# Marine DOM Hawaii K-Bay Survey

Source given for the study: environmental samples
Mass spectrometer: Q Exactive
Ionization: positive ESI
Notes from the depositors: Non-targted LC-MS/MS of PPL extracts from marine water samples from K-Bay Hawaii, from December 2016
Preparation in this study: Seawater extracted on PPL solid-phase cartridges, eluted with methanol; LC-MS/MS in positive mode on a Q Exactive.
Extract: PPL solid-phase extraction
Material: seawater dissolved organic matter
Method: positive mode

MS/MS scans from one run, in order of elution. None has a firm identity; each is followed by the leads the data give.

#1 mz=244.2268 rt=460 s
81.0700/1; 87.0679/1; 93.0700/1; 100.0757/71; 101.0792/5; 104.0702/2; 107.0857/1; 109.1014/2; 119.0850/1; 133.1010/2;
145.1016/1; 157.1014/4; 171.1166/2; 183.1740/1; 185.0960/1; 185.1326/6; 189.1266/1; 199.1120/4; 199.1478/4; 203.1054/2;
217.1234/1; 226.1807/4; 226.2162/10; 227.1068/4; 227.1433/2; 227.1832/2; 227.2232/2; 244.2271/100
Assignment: No formula scored well. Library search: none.

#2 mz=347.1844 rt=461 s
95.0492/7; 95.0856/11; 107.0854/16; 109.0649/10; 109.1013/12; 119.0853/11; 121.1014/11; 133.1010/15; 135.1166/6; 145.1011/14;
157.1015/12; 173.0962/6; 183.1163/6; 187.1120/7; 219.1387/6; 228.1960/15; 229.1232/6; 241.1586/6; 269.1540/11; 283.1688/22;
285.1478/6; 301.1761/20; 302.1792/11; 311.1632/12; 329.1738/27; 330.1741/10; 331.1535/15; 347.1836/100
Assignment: By mass alone: 157.1015 C12H13+, 145.1011 C11H13+, 135.1166 C10H15+, 133.1010 C10H13+, 121.1014 C9H13+, 119.0853 C9H11+, 109.1013 C8H13+, 109.0649 C7H9O+, 107.0854 C8H11+, 95.0856 C7H11+, 95.0492 C6H7O+. No formula scored well. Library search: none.

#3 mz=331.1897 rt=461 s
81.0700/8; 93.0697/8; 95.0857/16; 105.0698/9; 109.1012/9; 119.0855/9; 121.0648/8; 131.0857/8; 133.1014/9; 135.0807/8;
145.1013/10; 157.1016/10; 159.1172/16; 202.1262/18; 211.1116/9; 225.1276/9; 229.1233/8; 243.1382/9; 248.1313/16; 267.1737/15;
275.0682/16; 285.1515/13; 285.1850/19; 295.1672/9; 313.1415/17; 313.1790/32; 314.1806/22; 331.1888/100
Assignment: By mass alone: 159.1172 C12H15+, 157.1016 C12H13+, 145.1013 C11H13+, 135.0807 C9H11O+, 133.1014 C10H13+, 131.0857 C10H11+, 119.0855 C9H11+, 109.1012 C8H13+, 105.0698 C8H9+, 95.0857 C7H11+, 93.0697 C7H9+, 81.0700 C6H9+. No formula scored well. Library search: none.

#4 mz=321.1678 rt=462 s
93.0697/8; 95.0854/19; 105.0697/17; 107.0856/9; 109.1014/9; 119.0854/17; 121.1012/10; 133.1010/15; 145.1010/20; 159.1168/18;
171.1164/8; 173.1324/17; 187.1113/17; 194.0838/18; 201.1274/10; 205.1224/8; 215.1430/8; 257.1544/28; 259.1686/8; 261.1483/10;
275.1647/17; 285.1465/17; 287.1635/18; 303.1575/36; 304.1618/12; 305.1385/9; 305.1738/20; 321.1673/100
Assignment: By mass alone: 173.1324 C13H17+, 171.1164 C13H15+, 159.1168 C12H15+, 145.1010 C11H13+, 133.1010 C10H13+, 121.1012 C9H13+, 119.0854 C9H11+, 109.1014 C8H13+, 107.0856 C8H11+, 105.0697 C8H9+, 95.0854 C7H11+, 93.0697 C7H9+. No formula scored well. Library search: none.

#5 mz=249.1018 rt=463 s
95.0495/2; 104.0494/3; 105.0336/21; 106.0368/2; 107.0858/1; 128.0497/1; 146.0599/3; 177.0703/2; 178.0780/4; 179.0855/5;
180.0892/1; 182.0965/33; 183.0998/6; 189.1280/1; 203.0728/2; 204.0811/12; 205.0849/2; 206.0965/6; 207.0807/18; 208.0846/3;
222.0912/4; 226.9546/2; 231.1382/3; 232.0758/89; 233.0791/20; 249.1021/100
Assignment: No formula scored well. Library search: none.

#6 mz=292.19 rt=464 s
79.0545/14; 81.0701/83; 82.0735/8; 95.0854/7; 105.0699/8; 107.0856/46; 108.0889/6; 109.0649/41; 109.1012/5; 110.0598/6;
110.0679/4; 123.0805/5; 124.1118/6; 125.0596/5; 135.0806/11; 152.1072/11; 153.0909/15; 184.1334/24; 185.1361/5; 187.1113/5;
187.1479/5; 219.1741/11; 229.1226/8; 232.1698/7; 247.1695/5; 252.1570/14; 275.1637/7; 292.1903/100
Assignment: By mass alone: 152.1072 C9H14NO+, 135.0806 C9H11O+, 124.1118 C8H14N+, 109.1012 C8H13+, 109.0649 C7H9O+, 107.0856 C8H11+, 105.0699 C8H9+, 95.0854 C7H11+, 81.0701 C6H9+, 79.0545 C6H7+. No formula scored well. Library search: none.

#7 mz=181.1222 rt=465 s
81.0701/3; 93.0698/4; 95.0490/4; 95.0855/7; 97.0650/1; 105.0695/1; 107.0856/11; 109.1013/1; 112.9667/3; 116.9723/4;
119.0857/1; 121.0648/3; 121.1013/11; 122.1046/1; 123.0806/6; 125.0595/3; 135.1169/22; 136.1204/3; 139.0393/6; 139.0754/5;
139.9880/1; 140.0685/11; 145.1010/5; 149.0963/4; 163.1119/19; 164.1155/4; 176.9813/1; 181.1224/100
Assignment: By mass alone: 149.0963 C10H13O+, 135.1169 C10H15+, 123.0806 C8H11O+, 121.1013 C9H13+, 119.0857 C9H11+, 107.0856 C8H11+, 105.0695 C8H9+, 95.0855 C7H11+, 93.0698 C7H9+, 81.0701 C6H9+. No formula scored well. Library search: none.

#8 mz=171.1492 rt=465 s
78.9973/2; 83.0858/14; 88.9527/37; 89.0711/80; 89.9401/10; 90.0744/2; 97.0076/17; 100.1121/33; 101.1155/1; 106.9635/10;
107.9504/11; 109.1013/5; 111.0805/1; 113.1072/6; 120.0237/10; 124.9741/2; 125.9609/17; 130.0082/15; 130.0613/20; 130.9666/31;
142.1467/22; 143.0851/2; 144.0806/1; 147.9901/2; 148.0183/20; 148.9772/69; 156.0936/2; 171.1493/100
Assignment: By mass alone: 113.1072 C6H13N2+, 109.1013 C8H13+, 100.1121 C6H14N+, 89.0711 C3H9N2O+, 83.0858 C6H11+. No formula scored well. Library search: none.

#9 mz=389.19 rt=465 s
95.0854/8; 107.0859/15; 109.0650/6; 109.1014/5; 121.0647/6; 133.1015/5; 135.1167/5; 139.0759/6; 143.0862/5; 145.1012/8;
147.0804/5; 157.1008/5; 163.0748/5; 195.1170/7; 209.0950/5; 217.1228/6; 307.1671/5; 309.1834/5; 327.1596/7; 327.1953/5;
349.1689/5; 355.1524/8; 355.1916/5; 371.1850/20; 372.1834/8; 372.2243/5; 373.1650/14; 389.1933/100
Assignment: By mass alone: 157.1008 C12H13+, 145.1012 C11H13+, 143.0862 C11H11+, 135.1167 C10H15+, 133.1015 C10H13+, 109.1014 C8H13+, 109.0650 C7H9O+, 107.0859 C8H11+, 95.0854 C7H11+. No formula scored well. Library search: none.

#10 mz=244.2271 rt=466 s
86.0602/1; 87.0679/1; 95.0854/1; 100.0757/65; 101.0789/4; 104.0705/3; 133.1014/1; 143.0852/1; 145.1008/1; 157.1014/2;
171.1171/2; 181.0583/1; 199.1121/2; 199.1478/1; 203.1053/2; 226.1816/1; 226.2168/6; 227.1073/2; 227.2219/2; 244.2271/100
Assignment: No formula scored well. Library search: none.

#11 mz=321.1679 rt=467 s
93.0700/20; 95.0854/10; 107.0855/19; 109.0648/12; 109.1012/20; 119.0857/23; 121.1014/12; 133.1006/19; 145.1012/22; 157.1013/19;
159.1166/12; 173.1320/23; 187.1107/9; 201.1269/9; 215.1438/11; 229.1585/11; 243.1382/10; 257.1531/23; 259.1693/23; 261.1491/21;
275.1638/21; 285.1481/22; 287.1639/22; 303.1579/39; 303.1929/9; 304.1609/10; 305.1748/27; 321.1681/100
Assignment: By mass alone: 173.1320 C13H17+, 159.1166 C12H15+, 157.1013 C12H13+, 145.1012 C11H13+, 133.1006 C10H13+, 121.1014 C9H13+, 119.0857 C9H11+, 109.1012 C8H13+, 107.0855 C8H11+, 95.0854 C7H11+, 93.0700 C7H9+. No formula scored well. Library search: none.

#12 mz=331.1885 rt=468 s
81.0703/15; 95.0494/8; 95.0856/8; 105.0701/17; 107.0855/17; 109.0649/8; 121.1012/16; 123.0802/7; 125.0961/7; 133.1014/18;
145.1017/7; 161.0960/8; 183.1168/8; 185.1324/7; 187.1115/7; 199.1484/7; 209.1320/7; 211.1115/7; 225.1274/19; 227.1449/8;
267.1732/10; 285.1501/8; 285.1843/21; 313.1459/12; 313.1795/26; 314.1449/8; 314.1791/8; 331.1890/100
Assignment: By mass alone: 145.1017 C11H13+, 133.1014 C10H13+, 121.1012 C9H13+, 107.0855 C8H11+, 105.0701 C8H9+, 95.0856 C7H11+, 95.0494 C6H7O+, 81.0703 C6H9+. No formula scored well. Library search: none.

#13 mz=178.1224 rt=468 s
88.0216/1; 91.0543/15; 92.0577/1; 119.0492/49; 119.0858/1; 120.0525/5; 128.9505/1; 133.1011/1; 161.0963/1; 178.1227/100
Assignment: By mass alone: 91.0543 C7H7+. No formula scored well. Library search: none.

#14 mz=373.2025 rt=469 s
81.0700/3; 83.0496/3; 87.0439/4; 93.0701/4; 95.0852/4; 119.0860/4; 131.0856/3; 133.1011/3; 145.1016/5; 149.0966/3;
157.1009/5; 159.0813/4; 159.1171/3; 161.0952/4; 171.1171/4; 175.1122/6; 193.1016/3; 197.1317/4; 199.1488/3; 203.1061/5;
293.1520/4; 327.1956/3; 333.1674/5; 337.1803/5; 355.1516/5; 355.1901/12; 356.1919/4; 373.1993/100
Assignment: By mass alone: 171.1171 C13H15+, 159.1171 C12H15+, 157.1009 C12H13+, 149.0966 C10H13O+, 145.1016 C11H13+, 133.1011 C10H13+, 131.0856 C10H11+, 119.0860 C9H11+, 95.0852 C7H11+, 93.0701 C7H9+, 87.0439 C4H7O2+, 83.0496 C5H7O+, 81.0700 C6H9+. No formula scored well. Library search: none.

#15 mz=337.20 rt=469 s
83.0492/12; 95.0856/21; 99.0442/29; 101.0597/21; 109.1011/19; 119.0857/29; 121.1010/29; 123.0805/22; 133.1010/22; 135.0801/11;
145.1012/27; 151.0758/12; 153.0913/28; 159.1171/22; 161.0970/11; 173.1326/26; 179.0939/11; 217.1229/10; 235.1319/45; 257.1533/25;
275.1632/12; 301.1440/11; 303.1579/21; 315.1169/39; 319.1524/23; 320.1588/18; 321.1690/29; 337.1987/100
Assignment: By mass alone: 173.1326 C13H17+, 159.1171 C12H15+, 145.1012 C11H13+, 133.1010 C10H13+, 121.1010 C9H13+, 119.0857 C9H11+, 109.1011 C8H13+, 99.0442 C5H7O2+, 95.0856 C7H11+. No formula scored well. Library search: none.
